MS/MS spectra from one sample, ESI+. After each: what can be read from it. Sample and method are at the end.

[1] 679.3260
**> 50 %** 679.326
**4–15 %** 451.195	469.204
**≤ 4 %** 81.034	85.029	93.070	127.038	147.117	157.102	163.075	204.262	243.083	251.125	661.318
Neutral losses: H2O to 661.318. By mass alone: 157.102 C12H13+, 147.117 C11H15+, 93.070 C7H9+, 85.029 C4H5O2+, 81.034 C5H5O+. No formula scored well. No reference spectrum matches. tR 4.6 min.

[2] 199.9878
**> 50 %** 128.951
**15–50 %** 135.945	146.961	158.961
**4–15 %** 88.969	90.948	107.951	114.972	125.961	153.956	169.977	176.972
Reads as inorganic or metal-containing ion. tR 4.6 min.

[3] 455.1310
**> 50 %** 229.047 [C11H10NaO4+]
**15–50 %** 197.021 [C10H6NaO3+]	198.029 [C10H7NaO3+•]	231.063 [C11H12NaO4+]	373.068	405.094	423.105 [C21H20NaO8+ (loss of CH4O)]	437.120 [C22H22NaO8+ (loss of H2O)]	455.131 [C22H24NaO9+ (precursor)]
**4–15 %** 199.037 [C10H8NaO3+]	247.057 [C11H12NaO5+]	377.099 [C20H18NaO6+ (loss of C2H6O3)]	409.126 [C21H22NaO7+ (loss of CH2O2)]
**≤ 4 %** 345.073
Best ion formula, uncertain: C22H24NaO9+. tR 4.7 min.

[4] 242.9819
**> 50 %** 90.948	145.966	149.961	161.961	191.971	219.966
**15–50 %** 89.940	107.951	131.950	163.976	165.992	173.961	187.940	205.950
Reads as inorganic or metal-containing ion. tR 4.7 min.

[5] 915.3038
**> 50 %** 451.136 [C23H24NaO8+]	469.147 [C23H26NaO9+]
**15–50 %** 391.115 [C21H20NaO6+]	395.146 [C21H24NaO6+]	419.110 [C22H20NaO7+]	423.141 [C22H24NaO7+]	437.120 [C22H22NaO8+]
**4–15 %** 198.029 [C10H7NaO3+•]	199.036 [C10H8NaO3+]	229.047 [C11H10NaO4+]	231.063 [C11H12NaO4+]	244.070	245.078 [C12H14NaO4+]	261.073 [C12H14NaO5+]
Best ion formula, uncertain: C46H52NaO18+. tR 4.7 min.

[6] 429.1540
**> 50 %** 190.062 [C11H10O3+•]	191.070 [C11H11O3+]
**15–50 %** 159.044 [C10H7O2+]	189.055 [C11H9O3+]	365.102 [C21H17O6+ (loss of C2H8O2)]	397.128 [C22H21O7+ (loss of CH4O)]
**4–15 %** 161.060 [C10H9O2+]	175.039 [C10H7O3+]	207.065 [C11H11O4+]	217.047	221.081 [C12H13O4+]	337.106 [C20H17O5+ (loss of C3H8O3)]	347.091 [C21H15O5+ (loss of C2H10O3)]	379.118 [C22H19O6+ (loss of CH6O2)]
C23H25O8+; most likely C23H24O8 as [M+H]+. No structure assigned. tR 4.6 min.
Structure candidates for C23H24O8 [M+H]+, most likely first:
COC(=O)C=Cc1ccc(OCOc2ccc(C=CC(=O)OC)cc2OC)c(OC)c1 0.18
COC(=O)C=Cc1cc(OC)c2c(c1)C(C(=O)OC)C(c1ccc(OC)c(OC)c1)O2 0.07
none of these 0.75

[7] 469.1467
**> 50 %** 229.047 [C11H10NaO4+]	245.078 [C12H14NaO4+]	469.147 [C23H26NaO9+ (precursor)]
**15–50 %** 198.029 [C10H7NaO3+•]	217.083 [C11H14NaO3+]	231.063 [C11H12NaO4+]	373.067	405.094	437.120 [C22H22NaO8+ (loss of CH4O)]	451.136 [C23H24NaO8+ (loss of H2O)]
**4–15 %** 197.021 [C10H6NaO3+]	213.052 [C11H10NaO3+]	419.109	423.141 [C22H24NaO7+ (loss of CH2O2)]
Best ion formula, uncertain: C23H26NaO9+. Possibly formed in the source. tR 4.6 min.

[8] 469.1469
**> 50 %** 391.115 [C21H20NaO6+ (loss of C2H6O3)]	437.120 [C22H22NaO8+ (loss of CH4O)]	451.136 [C23H24NaO8+ (loss of H2O)]
**15–50 %** 198.029 [C10H7NaO3+•]	199.036 [C10H8NaO3+]	229.047 [C11H10NaO4+]	231.063 [C11H12NaO4+]	245.078 [C12H14NaO4+]	261.073 [C12H14NaO5+]	395.146 [C21H24NaO6+ (loss of C2H2O3)]	419.110	423.141 [C22H24NaO7+ (loss of CH2O2)]	469.147 [C23H26NaO9+ (precursor)]
**4–15 %** 244.070 [C12H13NaO4+•]
Best ion formula, uncertain: C23H26NaO9+. Possibly formed in the source. tR 4.7 min.

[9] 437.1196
**> 50 %** 189.055 [C11H9O3+]	229.047 [C11H10NaO4+]	437.121 [C22H22NaO8+ (precursor)]
**15–50 %** 197.021 [C10H6NaO3+]	198.029 [C10H7NaO3+•]	231.062 [C11H12NaO4+]	405.092	419.109 [C22H20NaO7+ (loss of H2O)]
**4–15 %** 199.038	230.055	345.029	373.070	377.102 [C22H17O6+ (loss of H5NaO2)]	387.085
C22H22NaO8+; most likely C22H22O8 as [M+Na]+. No structure assigned. tR 4.7 min.

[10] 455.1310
**> 50 %** 229.047 [C11H10NaO4+]
**15–50 %** 197.021 [C10H6NaO3+]	198.029 [C10H7NaO3+•]	231.063 [C11H12NaO4+]	373.068	405.094	423.105 [C21H20NaO8+ (loss of CH4O)]	437.120 [C22H22NaO8+ (loss of H2O)]	455.131 [C22H24NaO9+ (precursor)]
**4–15 %** 199.036 [C10H8NaO3+]	247.057 [C11H12NaO5+]	377.099 [C20H18NaO6+ (loss of C2H6O3)]
**≤ 4 %** 345.073	409.125
Best ion formula, uncertain: C22H24NaO9+. tR 4.5 min.

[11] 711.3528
**> 50 %** 711.357 [C34H56NaO14+ (precursor)]
**15–50 %** 639.299 [C30H48NaO13+ (loss of C4H8O)]
**4–15 %** 451.194 [C21H32NaO9+]	467.194	501.232 [C22H38NaO11+]
**≤ 4 %** 85.029 [C4H5O2+]	93.071 [C7H9+]	115.921	189.052 [C9H10NaO3+]	243.084 [C9H16NaO6+]	402.492	413.180 [C20H29O9+]	680.877
Best ion formula, uncertain: C34H56NaO14+. This ion alone may not settle the call. tR 4.6 min.

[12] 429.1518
**> 50 %** 190.062 [C11H10O3+•]	191.070 [C11H11O3+]
**15–50 %** 159.044 [C10H7O2+]	189.055 [C11H9O3+]	365.102	397.128
**4–15 %** 175.039 [C10H7O3+]	207.065 [C11H11O4+]	217.047 [C10H10NaO4+]	221.080 [C12H13O4+]	305.080	319.095	337.107 [C20H17O5+ (loss of CH9NaO3)]	347.092
Best ion formula, uncertain: C21H26NaO8+. This ion alone may not settle the call. tR 4.6 min.

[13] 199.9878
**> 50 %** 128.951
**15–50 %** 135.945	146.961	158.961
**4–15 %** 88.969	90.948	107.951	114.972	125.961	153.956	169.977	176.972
Reads as inorganic or metal-containing ion. tR 4.6 min.

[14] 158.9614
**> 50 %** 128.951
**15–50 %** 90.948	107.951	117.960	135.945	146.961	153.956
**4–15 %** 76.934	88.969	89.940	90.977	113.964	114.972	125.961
Reads as inorganic or metal-containing ion. tR 4.6 min.

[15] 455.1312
**> 50 %** 229.047 [C11H10NaO4+]
**15–50 %** 197.021 [C10H6NaO3+]	198.029 [C10H7NaO3+•]	231.062 [C11H12NaO4+]	373.068	405.094	423.104 [C21H20NaO8+ (loss of CH4O)]	437.120 [C22H22NaO8+ (loss of H2O)]	455.131 [C22H24NaO9+ (precursor)]
**4–15 %** 199.036 [C10H8NaO3+]	247.057	345.073	377.099 [C20H18NaO6+ (loss of C2H6O3)]	409.125 [C21H22NaO7+ (loss of CH2O2)]
Best ion formula, uncertain: C22H24NaO9+. tR 4.6 min.

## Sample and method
Species: Stachytarpheta cayennensis
MS platform: Q Exactive
Method: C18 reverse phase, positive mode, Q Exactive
Material: plant
Latitude and longitude as deposited: 21.62 N, 158.01 W
Extract: methanol-water (4:1)
Dataset: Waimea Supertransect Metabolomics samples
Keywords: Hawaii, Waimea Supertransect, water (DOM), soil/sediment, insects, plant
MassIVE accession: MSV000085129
